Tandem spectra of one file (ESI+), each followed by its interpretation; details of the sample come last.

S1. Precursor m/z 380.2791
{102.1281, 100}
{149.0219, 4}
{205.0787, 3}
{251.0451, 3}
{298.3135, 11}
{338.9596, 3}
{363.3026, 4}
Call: Small ions: 102.1281 C6H16N+. Formula candidates: C22H38NO4+ 0.43. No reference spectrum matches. RT = 5.5 min

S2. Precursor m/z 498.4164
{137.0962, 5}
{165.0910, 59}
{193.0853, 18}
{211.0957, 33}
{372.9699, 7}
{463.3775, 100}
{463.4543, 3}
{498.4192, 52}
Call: Losses from the precursor: H2O + NH3 to 463.3775. Formula candidates: C29H56NO5+ 0.72. Under C29H56NO5+: assigned ions: 463.3775 C29H51O4+, 211.0957 C11H15O4+, 193.0853 C11H13O3+, 165.0910 C10H13O2+, 137.0962 C9H13O+. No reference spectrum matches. RT = 5.5 min

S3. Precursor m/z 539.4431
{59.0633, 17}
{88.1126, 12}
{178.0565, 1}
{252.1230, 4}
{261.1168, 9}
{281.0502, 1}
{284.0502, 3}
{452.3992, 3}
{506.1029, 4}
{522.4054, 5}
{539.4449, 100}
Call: Best ion formula, uncertain: C31H59N2O5+. This ion alone may not settle the call. RT = 5.5 min

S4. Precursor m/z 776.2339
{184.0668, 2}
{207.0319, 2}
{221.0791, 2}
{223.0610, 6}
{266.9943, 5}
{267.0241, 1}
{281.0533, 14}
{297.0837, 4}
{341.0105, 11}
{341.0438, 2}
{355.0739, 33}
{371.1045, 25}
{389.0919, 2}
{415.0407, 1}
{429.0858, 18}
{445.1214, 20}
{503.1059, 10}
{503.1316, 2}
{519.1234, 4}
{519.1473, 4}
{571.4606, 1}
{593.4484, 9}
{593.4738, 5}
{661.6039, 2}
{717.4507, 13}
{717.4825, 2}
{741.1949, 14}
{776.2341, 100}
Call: Reads as siloxane background ion. RT = 5.5 min

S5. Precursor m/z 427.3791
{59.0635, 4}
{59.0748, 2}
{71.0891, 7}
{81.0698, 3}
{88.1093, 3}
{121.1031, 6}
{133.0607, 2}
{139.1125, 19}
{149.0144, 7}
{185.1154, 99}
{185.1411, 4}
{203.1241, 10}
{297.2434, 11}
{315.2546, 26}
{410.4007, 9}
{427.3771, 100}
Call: Ion formula C26H51O4+; adduct and structure open. A better scan would help confirm this. RT = 5.5 min

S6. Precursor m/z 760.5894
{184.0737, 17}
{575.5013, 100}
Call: Probably PC 34:1, C42H82NO8P, as [M+H]+. A better scan would help confirm this. RT = 5.6 min.
Peak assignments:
m/z 184.0737 C5H15NO4P+
m/z 575.5013 C37H67O4+

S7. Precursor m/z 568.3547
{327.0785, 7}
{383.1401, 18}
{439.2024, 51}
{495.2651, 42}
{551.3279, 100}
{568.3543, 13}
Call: Ion C34H51NO4P+, likely [M+NH4]+ of C34H47O4P; structure open. RT = 5.6 min.
Candidates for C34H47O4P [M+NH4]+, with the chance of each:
bis(2,4-ditert-butylphenyl) phenyl phosphate, CC(C)(C)c1ccc(OP(=O)(Oc2ccccc2)Oc2ccc(C(C)(C)C)cc2C(C)(C)C)c(C(C)(C)C)c1 (22%)
CC(C)(C)c1ccc(OP(=O)(Oc2ccc(C(C)(C)C)cc2)Oc2ccc(C(C)(C)C)cc2C(C)(C)C)cc1 (in silico) (12%)
something else (66%)
Peak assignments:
m/z 327.0785 C18H16O4P+
m/z 383.1401 C22H24O4P+
m/z 439.2024 C26H32O4P+
m/z 495.2651 C30H40O4P+
m/z 551.3279 C34H48O4P+
m/z 568.3543 precursor

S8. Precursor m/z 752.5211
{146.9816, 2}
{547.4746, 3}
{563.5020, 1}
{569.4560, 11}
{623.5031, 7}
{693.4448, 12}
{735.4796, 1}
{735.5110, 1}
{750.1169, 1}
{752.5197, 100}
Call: Ion C40H76NNaO8P+, likely [M+Na]+ of C40H76NO8P; structure open. A better scan would help confirm this. RT = 5.6 min.
Peak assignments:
m/z 146.9816 C2H5NaO4P+
m/z 693.4448 C37H67NaO8P+
m/z 752.5197 precursor

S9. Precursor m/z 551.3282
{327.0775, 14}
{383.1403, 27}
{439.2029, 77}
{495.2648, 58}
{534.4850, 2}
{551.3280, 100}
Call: Tentatively bis(2,4-ditert-butylphenyl) phenyl phosphate, CC(C)(C)c1ccc(OP(=O)(Oc2ccccc2)Oc2ccc(C(C)(C)C)cc2C(C)(C)C)c(C(C)(C)C)c1 (C34H47O4P, [M+H]+). RT = 5.6 min.
Candidates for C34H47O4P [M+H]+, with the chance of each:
bis(2,4-ditert-butylphenyl) phenyl phosphate, CC(C)(C)c1ccc(OP(=O)(Oc2ccccc2)Oc2ccc(C(C)(C)C)cc2C(C)(C)C)c(C(C)(C)C)c1 (55%)
something else (45%)
Peak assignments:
m/z 327.0775 C18H16O4P+
m/z 383.1403 C22H24O4P+
m/z 439.2029 C26H32O4P+
m/z 495.2648 C30H40O4P+
m/z 551.3280 precursor

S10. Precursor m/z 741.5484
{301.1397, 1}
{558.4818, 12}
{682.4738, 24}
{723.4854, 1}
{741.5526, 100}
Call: Probably SM 34:1;O3, C39H79N2O7P, as [M+Na]+. RT = 5.6 min.
Peak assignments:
m/z 682.4738 C36H70NNaO7P+
m/z 741.5526 precursor

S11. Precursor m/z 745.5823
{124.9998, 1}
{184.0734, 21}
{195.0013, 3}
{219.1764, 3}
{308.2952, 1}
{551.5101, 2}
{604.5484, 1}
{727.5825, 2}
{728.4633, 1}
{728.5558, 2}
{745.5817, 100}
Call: Tentatively the lipid SM 36:2;O3 (C41H81N2O7P, [M+H]+). RT = 5.8 min.
Peak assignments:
m/z 184.0734 C5H15NO4P+
m/z 308.2952 C20H38NO+
m/z 551.5101 C34H67N2O3+
m/z 728.5558 C41H79NO7P+
m/z 745.5817 precursor

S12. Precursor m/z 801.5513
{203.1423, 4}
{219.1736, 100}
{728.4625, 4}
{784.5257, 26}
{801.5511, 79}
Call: Tentatively Irganox 3114, CC(C)(C)c1cc(Cn2c(=O)n(Cc3cc(C(C)(C)C)c(O)c(C(C)(C)C)c3)c(=O)n(Cc3cc(C(C)(C)C)c(O)c(C(C)(C)C)c3)c2=O)cc(C(C)(C)C)c1O (C48H69N3O6, [M+NH4]+). RT = 5.8 min.
Candidates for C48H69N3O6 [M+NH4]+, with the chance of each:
Irganox 3114, CC(C)(C)c1cc(Cn2c(=O)n(Cc3cc(C(C)(C)C)c(O)c(C(C)(C)C)c3)c(=O)n(Cc3cc(C(C)(C)C)c(O)c(C(C)(C)C)c3)c2=O)cc(C(C)(C)C)c1O (66%)
something else (34%)
Peak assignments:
m/z 219.1736 C15H23O+
m/z 728.4625 C44H62N3O6+
m/z 784.5257 C48H70N3O6+
m/z 801.5511 precursor

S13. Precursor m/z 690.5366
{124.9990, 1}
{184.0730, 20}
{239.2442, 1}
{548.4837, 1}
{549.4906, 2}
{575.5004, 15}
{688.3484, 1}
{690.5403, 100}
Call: Probably PC O-30:1, C38H76NO7P, as [M+H]+. RT = 5.8 min.
Peak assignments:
m/z 124.9990 C2H6O4P+
m/z 184.0730 C5H15NO4P+
m/z 548.4837 C31H67NO4P+
m/z 549.4906 C35H65O4+
m/z 575.5004 C37H67O4+
m/z 690.5403 precursor

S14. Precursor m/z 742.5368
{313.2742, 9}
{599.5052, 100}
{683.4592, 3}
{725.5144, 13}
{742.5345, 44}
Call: Tentatively CCCCCC=CCC=CCC=CCC=CCCCC(=O)OC(COC(=O)CCCCCCCCCCCCCCC)COP(=O)(O)OCC or a related isomer (C41H73O8P, [M+NH4]+). Class: Glycerophospholipids. RT = 5.8 min.
Candidates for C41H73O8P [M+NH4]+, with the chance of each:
CCCCCC=CCC=CCC=CCC=CCCCC(=O)OC(COC(=O)CCCCCCCCCCCCCCC)COP(=O)(O)OCC (52%)
CCCCCC=CCC=CCC=CCC=CCCCC(=O)OCC(COP(=O)(O)OCC)OC(=O)CCCCCCCCCCCCCCC (in silico) (3%)
something else (45%)
Peak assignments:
m/z 313.2742 C19H37O3+
m/z 599.5052 C39H67O4+
m/z 725.5144 C41H74O8P+
m/z 742.5345 precursor

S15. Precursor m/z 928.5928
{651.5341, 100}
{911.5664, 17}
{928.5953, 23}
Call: Tentatively the lipid PI 40:6 (C49H83O13P, [M+NH4]+). RT = 5.9 min.
Peak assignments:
m/z 911.5664 C49H84O13P+
m/z 928.5953 precursor

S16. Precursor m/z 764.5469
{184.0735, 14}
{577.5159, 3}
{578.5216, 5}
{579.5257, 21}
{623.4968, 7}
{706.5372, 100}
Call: Tentatively the lipid PS 34:0 (C40H78NO10P, [M+H]+). A better scan would help confirm this. RT = 5.9 min.
Peak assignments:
m/z 184.0735 C5H15NO4P+
m/z 706.5372 C38H77NO8P+

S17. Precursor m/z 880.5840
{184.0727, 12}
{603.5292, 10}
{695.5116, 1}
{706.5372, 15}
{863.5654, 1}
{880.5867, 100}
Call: Best ion formula, uncertain: C45H87NO13P+. A better scan would help confirm this. RT = 6.0 min.
Peak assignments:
m/z 184.0727 C5H15NO4P+
m/z 706.5372 C38H77NO8P+
m/z 863.5654 C45H84O13P+
m/z 880.5867 precursor

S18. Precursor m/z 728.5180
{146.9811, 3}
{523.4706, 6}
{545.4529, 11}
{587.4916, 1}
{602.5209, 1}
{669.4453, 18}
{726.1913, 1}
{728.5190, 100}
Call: Ion C38H76NNaO8P+, likely [M+Na]+ of C38H76NO8P; structure open. Class: Glycerophospholipids. RT = 6.0 min.
Peak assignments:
m/z 146.9811 C2H5NaO4P+
m/z 669.4453 C35H67NaO8P+
m/z 728.5190 precursor

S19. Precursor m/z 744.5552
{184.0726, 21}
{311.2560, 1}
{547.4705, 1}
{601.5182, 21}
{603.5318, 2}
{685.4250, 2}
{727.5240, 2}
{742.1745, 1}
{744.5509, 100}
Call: Best ion formula, uncertain: C41H79NO8P+. RT = 6.0 min.
Peak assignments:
m/z 184.0726 C5H15NO4P+
m/z 601.5182 C39H69O4+
m/z 603.5318 C39H71O4+
m/z 727.5240 C41H76O8P+
m/z 744.5509 precursor

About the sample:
Run type: pooled QC
Title: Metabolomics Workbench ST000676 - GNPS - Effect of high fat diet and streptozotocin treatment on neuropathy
